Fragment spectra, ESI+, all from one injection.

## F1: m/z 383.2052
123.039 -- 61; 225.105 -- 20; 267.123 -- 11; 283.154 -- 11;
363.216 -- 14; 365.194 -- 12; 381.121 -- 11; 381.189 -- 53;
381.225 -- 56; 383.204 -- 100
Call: Neutral losses: H2O to 365.194. RT = 3.1 min

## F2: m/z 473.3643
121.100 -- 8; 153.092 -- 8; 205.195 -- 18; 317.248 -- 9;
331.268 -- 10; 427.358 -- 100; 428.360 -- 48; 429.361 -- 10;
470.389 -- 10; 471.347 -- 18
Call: Neutral losses: CH2O2 to 427.358. Peaks explained: 427.358 C29H47O2+, 317.248 C21H33O2+, 205.195 C15H25+, 153.092 C9H13O2+, 121.100 C9H13+. Ion formula probably C30H49O4+. RT = 5.7 min.
Candidates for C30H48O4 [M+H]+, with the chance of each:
- Corosolic acid, CC1CCC2(C(=O)O)CCC3(C)C(=CCC4C5(C)CC(O)C(O)C(C)(C)C5CCC43C)C2C1C (0.10)
- Wilfolic acid C, CC1C(=O)C(O)CC2C1(C)CCC1C2(C)CCC2(C)C3CC(C)(C(=O)O)CCC3(C)CCC12C (0.07)
- other (0.83)

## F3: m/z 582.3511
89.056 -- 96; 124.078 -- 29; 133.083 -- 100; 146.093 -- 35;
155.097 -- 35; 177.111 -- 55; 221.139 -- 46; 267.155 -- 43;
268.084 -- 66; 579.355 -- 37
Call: No annotation. RT = 3.0 min

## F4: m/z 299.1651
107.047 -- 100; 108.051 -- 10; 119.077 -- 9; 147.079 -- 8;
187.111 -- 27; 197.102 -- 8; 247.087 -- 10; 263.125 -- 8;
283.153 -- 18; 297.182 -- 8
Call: Peaks explained: 187.111 C13H15O+, 147.079 C10H11O+. The ion is C19H23O3+. Some main peaks are unassigned, so the spectrum may be mixed. RT = 3.0 min

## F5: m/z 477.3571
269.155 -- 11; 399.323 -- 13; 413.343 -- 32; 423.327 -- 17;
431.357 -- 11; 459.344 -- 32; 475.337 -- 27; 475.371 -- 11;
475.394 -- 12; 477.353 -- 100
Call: Neutral losses: H2O to 459.344, 3 H2O to 423.327, CH2O2 + H2O to 413.343. Assigned ions: 459.344 C29H47O4+, 423.327 C29H43O2+, 413.343 C28H45O2+, 399.323 C27H43O2+. Ion formula probably C29H49O5+. RT = 5.8 min

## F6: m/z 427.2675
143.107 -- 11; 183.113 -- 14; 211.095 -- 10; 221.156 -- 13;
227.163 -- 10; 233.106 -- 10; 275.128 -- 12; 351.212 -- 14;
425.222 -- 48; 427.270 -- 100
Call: Low-mass fragments fit 143.107 C8H15O2+. RT = 3.3 min

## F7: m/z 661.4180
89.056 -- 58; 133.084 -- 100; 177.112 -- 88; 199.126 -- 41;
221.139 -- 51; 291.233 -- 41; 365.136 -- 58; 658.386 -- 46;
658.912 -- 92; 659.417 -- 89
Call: Not annotated. RT = 4.6 min

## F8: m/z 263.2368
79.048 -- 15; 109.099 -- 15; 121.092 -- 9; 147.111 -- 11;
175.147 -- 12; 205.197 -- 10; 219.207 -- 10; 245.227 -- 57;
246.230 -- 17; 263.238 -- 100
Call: Neutral losses: H2O to 245.227. Fragments: 245.227 C18H29+, 175.147 C13H19+. The ion is C18H31O+. RT = 4.5 min

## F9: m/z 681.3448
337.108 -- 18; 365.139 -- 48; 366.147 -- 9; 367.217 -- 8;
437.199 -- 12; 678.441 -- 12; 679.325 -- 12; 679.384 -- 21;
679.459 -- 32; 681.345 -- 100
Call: Ion formula probably C33H54NaO13+. Another ion of the same compound would help confirm this. RT = 4.0 min

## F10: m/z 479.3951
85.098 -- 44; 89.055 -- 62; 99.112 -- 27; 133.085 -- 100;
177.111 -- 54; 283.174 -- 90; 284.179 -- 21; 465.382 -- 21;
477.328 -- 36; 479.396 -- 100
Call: C26H55O7+; most likely C26H54O7 as [M+H]+. No structure assigned. Likely class: Organooxygen compounds. RT = 5.0 min.
Candidates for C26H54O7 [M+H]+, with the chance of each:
- 3,6,9,12,15,18-Hexaoxadotriacontan-1-ol, CCCCCCCCCCCCCCOCCOCCOCCOCCOCCOCCO (0.49)
- other (0.51)

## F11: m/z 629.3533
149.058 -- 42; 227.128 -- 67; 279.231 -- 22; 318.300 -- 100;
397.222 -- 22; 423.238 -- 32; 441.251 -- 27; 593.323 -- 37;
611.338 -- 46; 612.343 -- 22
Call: Neutral losses: H2O to 611.338. RT = 4.1 min

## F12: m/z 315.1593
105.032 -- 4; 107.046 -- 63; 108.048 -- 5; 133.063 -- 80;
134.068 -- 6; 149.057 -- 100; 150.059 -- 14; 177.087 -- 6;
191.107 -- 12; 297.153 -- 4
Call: [M+H]+ of C19H22O4; a weak lead is Platyphyllonol, O=C(CCc1ccc(O)cc1)CC(O)CCc1ccc(O)cc1 or something close to it. This scan alone may not settle the call. RT = 3.1 min.
Candidates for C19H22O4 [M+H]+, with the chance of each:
- Platyphyllonol, O=C(CCc1ccc(O)cc1)CC(O)CCc1ccc(O)cc1 (0.14)
- Oc1ccc(C=CCCC(O)CCc2ccc(O)c(O)c2)cc1 (0.05)
- other (0.81)

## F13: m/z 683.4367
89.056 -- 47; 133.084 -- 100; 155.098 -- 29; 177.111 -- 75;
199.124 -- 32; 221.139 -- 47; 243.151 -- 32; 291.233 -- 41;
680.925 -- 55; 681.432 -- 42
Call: Unknown. RT = 4.6 min

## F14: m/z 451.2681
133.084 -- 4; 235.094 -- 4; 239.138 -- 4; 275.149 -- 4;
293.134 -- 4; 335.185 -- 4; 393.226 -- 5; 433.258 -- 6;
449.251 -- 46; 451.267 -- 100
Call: Neutral losses: H2O to 433.258. Tentative formulas, best first: C26H35N4O3+, score 0.10. RT = 3.2 min

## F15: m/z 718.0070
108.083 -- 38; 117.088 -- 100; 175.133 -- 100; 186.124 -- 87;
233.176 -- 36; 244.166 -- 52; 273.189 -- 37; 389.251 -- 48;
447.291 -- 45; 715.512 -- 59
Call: No annotation. RT = 6.0 min

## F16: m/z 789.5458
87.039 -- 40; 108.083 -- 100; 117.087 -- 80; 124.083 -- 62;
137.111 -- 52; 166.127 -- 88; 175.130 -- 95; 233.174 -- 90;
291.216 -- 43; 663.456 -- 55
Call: Ion formula probably C46H78O8P+. Another ion of the same compound would help confirm this. Some main peaks are unassigned, so the spectrum may be mixed. RT = 6.4 min

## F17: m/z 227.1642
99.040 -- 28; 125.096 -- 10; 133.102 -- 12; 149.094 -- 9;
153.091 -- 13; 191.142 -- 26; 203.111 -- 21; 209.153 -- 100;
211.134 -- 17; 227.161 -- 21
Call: Neutral losses: H2O to 209.153, 2 H2O to 191.142. Fragments: 209.153 C13H21O2+, 191.142 C13H19O+. C13H23O3+; most likely C13H22O3 as [M+H]+. No structure assigned. RT = 3.5 min

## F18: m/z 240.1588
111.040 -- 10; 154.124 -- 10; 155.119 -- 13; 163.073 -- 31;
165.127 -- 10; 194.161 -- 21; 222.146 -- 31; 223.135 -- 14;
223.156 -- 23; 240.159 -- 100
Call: Neutral losses: H2O to 222.146, C2H5NO2 to 165.127. Assigned ions: 222.146 C13H20NO2+, 165.127 C11H17O+, 163.073 C10H11O2+. Ion formula probably C13H22NO3+. RT = 3.0 min

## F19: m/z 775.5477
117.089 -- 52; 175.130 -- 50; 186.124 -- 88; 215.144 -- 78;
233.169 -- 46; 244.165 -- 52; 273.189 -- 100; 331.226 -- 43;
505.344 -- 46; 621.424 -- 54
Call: Unassigned. RT = 6.2 min

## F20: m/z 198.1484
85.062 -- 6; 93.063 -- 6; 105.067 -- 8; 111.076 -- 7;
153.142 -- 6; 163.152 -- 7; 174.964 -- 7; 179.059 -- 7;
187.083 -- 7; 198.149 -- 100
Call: Ion formula probably C11H20NO2+. This scan alone may not settle the call. RT = 3.2 min

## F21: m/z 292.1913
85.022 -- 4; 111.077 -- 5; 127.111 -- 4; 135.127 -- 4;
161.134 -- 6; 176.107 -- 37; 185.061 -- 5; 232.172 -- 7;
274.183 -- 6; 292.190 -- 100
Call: Fragments: 176.107 C11H14NO+, 127.111 C8H15O+. C17H26NO3+; most likely C17H25NO3 as [M+H]+. No structure assigned. RT = 4.0 min

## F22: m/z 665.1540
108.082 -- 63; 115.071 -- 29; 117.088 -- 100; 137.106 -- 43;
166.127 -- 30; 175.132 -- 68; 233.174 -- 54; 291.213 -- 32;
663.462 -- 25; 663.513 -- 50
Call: Low-mass fragments fit 108.082 C7H10N+. RT = 6.2 min

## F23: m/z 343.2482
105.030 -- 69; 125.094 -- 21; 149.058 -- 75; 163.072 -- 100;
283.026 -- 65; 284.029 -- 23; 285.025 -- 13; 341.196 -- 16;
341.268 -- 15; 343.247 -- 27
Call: Ion formula probably C19H35O5+. The call may need more than this one scan. Some main peaks are unassigned, so the spectrum may be mixed. RT = 4.1 min

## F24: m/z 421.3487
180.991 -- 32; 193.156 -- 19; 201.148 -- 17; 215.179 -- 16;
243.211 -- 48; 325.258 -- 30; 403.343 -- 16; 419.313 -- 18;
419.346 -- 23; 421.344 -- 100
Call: Ion formula probably C30H45O+. This scan alone may not settle the call. RT = 5.6 min

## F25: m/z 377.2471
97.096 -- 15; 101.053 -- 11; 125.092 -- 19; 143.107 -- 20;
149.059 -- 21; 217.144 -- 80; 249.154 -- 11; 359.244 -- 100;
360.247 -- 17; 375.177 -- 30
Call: Ion formula probably C24H34NaO2+. Another ion of the same compound would help confirm this. Some main peaks are unassigned, so the spectrum may be mixed. RT = 3.3 min

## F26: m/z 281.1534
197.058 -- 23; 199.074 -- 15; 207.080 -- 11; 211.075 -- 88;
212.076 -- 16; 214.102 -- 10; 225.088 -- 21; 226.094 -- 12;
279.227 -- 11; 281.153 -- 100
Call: Fragments: 211.075 C14H11O2+, 197.058 C13H9O2+. C19H21O2+; most likely C19H20O2 as [M+H]+. No structure assigned. RT = 3.6 min.
Candidates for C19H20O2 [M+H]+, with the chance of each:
- 4-O-Methylhonokiol, C=CCc1ccc(O)c(-c2ccc(OC)c(CC=C)c2)c1 (0.33)
- 3-(4-methoxy-3-prop-2-enylphenyl)-4-prop-2-enylphenol, C=CCc1cc(-c2cc(O)ccc2CC=C)ccc1OC (0.05)
- 4-(2-methoxy-3-prop-2-enylphenyl)-2-prop-2-enylphenol, C=CCc1cc(-c2cccc(CC=C)c2OC)ccc1O (0.05)
- [1,1'-Biphenyl]-4-ol, 2'-methoxy-3,5'-di-2-propenyl-, C=CCc1ccc(OC)c(-c2ccc(O)c(CC=C)c2)c1 (0.04)
- 4-(4-methoxy-3-prop-2-enylphenyl)-2-prop-2-enylphenol, C=CCc1cc(-c2ccc(OC)c(CC=C)c2)ccc1O (0.03)
- other (0.50)

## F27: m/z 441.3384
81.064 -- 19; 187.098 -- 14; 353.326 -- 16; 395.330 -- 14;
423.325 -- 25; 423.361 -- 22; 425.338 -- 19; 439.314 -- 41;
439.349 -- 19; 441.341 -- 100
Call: Neutral losses: H2O to 423.325, CH2O2 to 395.330. RT = 5.4 min

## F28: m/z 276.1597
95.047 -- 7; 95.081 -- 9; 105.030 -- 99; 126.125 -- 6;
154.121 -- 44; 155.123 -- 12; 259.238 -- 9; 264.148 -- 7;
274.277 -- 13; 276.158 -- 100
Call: Fragment formulas: 154.121 C9H16NO+, 95.047 C6H7O+. C16H22NO3+; most likely C16H21NO3 as [M+H]+. No structure assigned. RT = 4.1 min

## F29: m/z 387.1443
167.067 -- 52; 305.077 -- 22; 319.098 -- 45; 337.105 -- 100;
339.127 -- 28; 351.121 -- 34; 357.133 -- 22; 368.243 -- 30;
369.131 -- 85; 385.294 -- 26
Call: Neutral losses: H2O to 369.131, CH2O to 357.133, 2 H2O to 351.121. Peaks explained: 369.131 C21H21O6+, 337.105 C20H17O5+. Ion formula probably C21H23O7+. RT = 3.1 min

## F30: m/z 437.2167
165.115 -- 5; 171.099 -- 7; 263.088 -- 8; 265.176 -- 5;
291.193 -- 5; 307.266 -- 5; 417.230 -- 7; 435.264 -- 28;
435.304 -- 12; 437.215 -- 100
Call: Unknown. RT = 4.4 min

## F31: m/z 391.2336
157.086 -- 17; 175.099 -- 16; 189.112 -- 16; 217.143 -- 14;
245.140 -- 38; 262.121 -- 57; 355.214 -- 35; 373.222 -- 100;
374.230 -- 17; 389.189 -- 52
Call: Neutral losses: H2O to 373.222, 2 H2O to 355.214. The ion is C19H35O8+. This scan alone may not settle the call. RT = 3.3 min

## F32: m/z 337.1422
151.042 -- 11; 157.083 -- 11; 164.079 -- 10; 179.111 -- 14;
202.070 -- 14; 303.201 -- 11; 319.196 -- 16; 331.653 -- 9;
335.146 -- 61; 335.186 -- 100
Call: The ion is C19H22NaO4+. Another ion of the same compound would help confirm this. RT = 3.1 min

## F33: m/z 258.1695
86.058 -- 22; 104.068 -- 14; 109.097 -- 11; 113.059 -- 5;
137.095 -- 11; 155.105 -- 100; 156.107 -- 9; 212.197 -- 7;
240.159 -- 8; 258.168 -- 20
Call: Assigned ions: 240.159 C13H22NO3+, 155.105 C9H15O2+, 137.095 C9H13O+, 113.059 C6H9O2+. Ion formula probably C13H24NO4+. RT = 3.0 min

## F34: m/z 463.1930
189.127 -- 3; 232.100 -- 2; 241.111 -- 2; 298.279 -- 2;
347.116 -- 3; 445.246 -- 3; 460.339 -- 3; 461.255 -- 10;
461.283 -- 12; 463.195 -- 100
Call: Unassigned. RT = 3.8 min

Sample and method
Organism: Homo sapiens
MS platform: maXis
Study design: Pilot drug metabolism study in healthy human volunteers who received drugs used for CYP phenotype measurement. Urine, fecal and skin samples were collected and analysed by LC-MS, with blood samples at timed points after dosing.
Clinical group: healthy
Material: skin
Project: DrugMetabolism
